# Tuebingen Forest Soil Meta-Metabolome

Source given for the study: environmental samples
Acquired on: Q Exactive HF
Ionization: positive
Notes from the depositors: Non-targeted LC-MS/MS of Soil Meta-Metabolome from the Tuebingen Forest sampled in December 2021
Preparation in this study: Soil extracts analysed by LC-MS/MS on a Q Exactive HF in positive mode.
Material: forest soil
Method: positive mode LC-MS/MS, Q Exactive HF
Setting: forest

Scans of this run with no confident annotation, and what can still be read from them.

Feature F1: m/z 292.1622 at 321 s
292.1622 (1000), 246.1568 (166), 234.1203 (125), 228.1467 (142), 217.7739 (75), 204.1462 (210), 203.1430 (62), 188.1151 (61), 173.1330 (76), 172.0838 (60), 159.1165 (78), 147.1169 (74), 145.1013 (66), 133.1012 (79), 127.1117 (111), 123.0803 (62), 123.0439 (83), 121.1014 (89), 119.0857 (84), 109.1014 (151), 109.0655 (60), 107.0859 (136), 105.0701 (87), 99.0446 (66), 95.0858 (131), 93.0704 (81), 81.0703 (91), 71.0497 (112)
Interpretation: Ion formula probably C17H23O4+. What was isolated is the M+1 isotope of that ion.

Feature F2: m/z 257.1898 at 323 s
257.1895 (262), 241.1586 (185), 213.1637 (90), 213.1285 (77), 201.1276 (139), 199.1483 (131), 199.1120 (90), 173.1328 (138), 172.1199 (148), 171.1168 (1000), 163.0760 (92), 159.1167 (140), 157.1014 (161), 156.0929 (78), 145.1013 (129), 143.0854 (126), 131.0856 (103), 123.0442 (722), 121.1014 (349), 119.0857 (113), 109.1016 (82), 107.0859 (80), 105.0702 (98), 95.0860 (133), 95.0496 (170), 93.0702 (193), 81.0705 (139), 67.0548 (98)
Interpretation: Ion formula probably C18H25O+.

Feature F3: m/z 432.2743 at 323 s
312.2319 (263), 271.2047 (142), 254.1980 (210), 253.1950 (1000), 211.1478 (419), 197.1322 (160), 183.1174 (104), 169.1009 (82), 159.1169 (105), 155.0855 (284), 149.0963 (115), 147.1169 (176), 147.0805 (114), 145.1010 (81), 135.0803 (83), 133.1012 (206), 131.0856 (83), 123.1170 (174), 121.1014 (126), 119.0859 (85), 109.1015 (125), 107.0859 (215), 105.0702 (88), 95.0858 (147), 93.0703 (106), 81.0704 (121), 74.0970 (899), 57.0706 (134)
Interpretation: C25H38NO5+; most likely C25H37NO5 as [M+H]+. No structure assigned.

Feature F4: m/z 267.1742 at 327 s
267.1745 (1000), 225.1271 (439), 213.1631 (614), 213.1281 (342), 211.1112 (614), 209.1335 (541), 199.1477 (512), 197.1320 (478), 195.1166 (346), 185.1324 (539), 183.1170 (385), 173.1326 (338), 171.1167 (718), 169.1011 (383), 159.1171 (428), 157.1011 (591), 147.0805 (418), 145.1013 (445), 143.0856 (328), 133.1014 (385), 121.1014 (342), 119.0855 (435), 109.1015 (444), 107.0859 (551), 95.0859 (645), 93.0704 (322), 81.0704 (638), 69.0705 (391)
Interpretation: Ion formula probably C19H23O+.

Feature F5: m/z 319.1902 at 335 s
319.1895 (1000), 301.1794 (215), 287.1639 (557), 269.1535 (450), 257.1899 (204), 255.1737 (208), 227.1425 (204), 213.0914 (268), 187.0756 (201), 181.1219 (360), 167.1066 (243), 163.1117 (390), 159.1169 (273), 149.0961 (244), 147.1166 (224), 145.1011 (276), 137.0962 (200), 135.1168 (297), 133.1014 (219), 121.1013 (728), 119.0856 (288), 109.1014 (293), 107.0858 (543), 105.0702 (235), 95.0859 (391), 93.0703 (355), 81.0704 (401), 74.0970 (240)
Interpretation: C19H27O4+; most likely C19H26O4 as [M+H]+. No structure assigned.

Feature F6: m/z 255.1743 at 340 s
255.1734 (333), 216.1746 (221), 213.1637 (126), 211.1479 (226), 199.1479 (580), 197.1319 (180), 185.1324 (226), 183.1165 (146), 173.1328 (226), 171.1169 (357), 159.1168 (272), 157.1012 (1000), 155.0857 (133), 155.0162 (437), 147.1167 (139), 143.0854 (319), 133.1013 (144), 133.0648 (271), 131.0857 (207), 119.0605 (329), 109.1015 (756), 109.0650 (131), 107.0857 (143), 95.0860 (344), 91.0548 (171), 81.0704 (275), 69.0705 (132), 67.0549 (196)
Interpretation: Ion formula probably C18H23O+.

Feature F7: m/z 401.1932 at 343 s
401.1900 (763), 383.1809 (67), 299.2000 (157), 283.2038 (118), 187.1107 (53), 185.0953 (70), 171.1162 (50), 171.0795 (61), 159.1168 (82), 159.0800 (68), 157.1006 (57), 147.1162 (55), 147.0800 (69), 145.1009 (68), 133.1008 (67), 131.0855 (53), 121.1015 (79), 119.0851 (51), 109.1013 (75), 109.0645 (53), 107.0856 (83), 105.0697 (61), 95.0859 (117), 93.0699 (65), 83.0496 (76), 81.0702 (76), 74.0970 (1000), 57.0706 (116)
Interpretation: By mass alone: 107.0856 C8H11+, 95.0859 C7H11+, 74.0970 C4H12N+.

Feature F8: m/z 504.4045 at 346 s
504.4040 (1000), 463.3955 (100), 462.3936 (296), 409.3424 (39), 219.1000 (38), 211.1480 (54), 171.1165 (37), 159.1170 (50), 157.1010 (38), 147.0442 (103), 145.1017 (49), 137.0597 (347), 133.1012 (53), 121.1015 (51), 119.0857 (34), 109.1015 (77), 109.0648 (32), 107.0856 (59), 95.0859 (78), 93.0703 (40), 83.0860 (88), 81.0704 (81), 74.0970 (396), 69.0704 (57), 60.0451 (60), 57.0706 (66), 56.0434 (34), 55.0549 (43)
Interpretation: Formula candidates: C31H54NO4+ (score 0.90, explains 83%). By mass alone: 83.0860 C6H11+, 81.0704 C6H9+, 74.0970 C4H12N+.

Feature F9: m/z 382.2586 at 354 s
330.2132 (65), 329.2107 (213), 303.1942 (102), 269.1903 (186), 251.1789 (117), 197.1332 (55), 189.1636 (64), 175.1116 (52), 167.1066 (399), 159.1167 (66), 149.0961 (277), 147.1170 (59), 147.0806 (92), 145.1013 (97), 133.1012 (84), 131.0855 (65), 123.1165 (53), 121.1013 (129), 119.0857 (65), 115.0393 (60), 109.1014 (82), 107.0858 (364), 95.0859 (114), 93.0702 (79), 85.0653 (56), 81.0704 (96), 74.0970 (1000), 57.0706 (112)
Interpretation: Ion formula probably C21H36NO5+.
Candidates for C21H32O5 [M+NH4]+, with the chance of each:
  0.10 Tetrahydrocortisone, CC12CCC(O)CC1CCC1C2C(=O)CC2(C)C1CCC2(O)C(=O)CO
  0.90 something else

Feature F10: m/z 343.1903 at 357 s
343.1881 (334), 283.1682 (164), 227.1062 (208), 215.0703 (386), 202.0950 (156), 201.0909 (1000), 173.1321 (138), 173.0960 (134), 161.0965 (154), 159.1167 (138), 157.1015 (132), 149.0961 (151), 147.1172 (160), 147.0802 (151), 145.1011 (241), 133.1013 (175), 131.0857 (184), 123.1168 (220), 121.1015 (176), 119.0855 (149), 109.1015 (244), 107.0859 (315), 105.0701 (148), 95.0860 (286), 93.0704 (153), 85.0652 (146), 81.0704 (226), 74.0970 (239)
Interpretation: C21H27O4+; most likely C21H26O4 as [M+H]+. No structure assigned.

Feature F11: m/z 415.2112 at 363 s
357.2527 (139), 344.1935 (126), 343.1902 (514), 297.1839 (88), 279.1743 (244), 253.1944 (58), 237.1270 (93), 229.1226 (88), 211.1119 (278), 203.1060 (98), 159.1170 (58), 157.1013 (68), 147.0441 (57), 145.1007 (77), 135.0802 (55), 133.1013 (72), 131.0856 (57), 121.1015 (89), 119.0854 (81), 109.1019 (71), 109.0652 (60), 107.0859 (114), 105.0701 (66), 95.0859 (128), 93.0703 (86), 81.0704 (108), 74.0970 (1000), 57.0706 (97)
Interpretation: Ion formula probably C24H31O6+.

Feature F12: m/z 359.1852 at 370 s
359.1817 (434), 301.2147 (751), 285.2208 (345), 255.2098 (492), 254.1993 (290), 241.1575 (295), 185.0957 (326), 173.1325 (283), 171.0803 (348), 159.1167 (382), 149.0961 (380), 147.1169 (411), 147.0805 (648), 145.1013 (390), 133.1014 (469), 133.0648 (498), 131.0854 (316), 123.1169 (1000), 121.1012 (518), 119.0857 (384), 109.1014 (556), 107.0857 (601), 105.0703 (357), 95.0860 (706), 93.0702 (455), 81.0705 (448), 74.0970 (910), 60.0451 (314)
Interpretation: Ion formula probably C21H27O5+.

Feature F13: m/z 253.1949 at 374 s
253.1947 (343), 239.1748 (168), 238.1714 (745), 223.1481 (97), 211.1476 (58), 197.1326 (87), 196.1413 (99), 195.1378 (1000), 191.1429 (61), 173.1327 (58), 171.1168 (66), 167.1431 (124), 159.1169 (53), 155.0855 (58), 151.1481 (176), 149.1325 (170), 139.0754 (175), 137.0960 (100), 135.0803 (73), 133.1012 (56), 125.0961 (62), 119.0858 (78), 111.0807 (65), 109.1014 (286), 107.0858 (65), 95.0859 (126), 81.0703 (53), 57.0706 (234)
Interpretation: Ion formula C19H25+; adduct and structure open. A better scan would help confirm this.

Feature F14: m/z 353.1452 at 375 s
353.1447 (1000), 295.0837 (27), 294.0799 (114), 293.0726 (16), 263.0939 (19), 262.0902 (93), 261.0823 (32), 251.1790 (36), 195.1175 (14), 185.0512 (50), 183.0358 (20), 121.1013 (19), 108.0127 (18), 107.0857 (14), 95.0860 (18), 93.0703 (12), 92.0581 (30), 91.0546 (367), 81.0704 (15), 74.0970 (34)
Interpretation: Likely Benzyltriphenylphosphonium, c1ccc(C[P+](c2ccccc2)(c2ccccc2)c2ccccc2)cc1 (C25H22P, [M]+).

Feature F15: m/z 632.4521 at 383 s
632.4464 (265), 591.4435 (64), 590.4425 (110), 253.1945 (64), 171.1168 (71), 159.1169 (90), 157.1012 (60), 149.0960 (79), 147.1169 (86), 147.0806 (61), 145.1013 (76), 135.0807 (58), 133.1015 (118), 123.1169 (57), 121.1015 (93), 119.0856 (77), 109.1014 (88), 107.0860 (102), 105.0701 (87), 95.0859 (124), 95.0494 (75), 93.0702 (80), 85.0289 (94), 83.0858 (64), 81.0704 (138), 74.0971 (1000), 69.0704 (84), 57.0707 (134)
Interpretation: Losses from the precursor: C2H2O to 590.4425. By mass alone: 107.0860 C8H11+, 95.0859 C7H11+, 81.0704 C6H9+.
